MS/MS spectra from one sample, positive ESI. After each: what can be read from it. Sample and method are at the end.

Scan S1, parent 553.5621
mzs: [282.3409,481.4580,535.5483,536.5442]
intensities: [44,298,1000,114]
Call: Best ion formula, uncertain: C36H73O3+. Another ion of the same compound would help confirm this. Elutes at 72.0 min.
Assigned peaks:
- 535.5483 C36H71O2+

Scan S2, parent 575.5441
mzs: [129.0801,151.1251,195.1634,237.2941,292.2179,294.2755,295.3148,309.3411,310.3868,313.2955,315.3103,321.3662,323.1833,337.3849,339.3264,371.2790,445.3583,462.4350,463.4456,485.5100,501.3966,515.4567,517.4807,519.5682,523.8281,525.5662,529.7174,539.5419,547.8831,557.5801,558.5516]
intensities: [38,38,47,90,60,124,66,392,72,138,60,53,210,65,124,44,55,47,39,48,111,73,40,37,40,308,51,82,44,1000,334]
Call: Best ion formula, uncertain: C36H72NaO3+. Another ion of the same compound would help confirm this. Elutes at 72.1 min.

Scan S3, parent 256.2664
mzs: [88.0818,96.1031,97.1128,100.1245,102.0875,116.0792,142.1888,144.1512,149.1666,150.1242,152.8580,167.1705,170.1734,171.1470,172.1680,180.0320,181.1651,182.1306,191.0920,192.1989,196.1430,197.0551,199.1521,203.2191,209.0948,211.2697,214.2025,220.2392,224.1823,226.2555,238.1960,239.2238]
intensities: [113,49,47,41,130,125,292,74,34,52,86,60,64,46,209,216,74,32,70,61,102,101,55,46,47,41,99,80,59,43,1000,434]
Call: Best ion formula, uncertain: C16H34NO+. A better scan would help confirm this. Some main peaks are unassigned, so the spectrum may be mixed. Elutes at 72.2 min.

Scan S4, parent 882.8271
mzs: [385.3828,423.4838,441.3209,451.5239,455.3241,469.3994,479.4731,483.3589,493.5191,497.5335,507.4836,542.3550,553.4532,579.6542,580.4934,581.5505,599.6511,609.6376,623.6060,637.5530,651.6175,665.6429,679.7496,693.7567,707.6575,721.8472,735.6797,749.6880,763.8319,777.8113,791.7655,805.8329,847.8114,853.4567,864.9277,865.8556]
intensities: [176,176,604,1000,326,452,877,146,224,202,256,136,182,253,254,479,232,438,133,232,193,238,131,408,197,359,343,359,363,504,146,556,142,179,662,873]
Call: Losses from the precursor: C3H9NO2 to 791.7655, C8H13NO5 to 679.7496. Elutes at 72.4 min.

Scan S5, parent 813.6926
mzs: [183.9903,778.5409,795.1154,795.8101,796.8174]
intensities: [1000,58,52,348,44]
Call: Best ion formula, uncertain: C47H94N2O6P+. A better scan would help confirm this. Elutes at 72.9 min.

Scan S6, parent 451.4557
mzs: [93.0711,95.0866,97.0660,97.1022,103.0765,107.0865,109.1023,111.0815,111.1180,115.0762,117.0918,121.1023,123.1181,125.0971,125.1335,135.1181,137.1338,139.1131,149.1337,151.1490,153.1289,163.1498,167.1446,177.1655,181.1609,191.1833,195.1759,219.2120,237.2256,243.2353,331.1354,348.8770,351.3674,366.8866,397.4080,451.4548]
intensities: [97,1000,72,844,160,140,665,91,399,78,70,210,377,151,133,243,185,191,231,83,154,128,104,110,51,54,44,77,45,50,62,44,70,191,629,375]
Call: By mass alone: 125.1335 C9H17+, 111.1180 C8H15+, 97.1022 C7H13+. Ranked ion formulas (unconfirmed): C30H59O2+, score 0.47. Elutes at 73.0 min.

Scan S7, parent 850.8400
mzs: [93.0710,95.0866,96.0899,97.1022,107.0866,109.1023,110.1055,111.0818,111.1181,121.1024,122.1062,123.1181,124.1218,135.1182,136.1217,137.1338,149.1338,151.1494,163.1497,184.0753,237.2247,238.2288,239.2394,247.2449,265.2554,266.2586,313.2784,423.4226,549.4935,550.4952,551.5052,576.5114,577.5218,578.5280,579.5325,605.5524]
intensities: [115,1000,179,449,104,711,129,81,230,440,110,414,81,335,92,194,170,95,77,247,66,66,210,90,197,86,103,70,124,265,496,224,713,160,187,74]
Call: By mass alone: 111.1181 C8H15+, 97.1022 C7H13+. Elutes at 74.3 min.

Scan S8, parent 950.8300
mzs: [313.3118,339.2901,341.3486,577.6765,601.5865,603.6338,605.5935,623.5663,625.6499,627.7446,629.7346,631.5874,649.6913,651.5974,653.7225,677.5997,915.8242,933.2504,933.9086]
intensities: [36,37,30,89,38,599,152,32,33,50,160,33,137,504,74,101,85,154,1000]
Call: Best ion formula, uncertain: C61H108NO6+. A better scan would help confirm this. Elutes at 74.3 min.
Assigned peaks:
- 677.5997 C46H77O3+
- 651.5974 C41H79O5+
- 649.6913 C44H89O2+
- 605.5935 C40H77O3+
- 577.6765 C41H85+

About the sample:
Source: Mus musculus
Instrument: LTQ Orbitrap Velos
Preparation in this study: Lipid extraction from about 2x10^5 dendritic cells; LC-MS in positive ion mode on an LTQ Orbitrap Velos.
This injection: material: dendritic cells; time: 12 h; treatment: West Nile virus wild type (WNV-NY); method: lipidomics, positive mode, LTQ Orbitrap Velos
Data set: Mouse dendritic cell lipidome response to wild-type West Nile virus (WNV-NY)
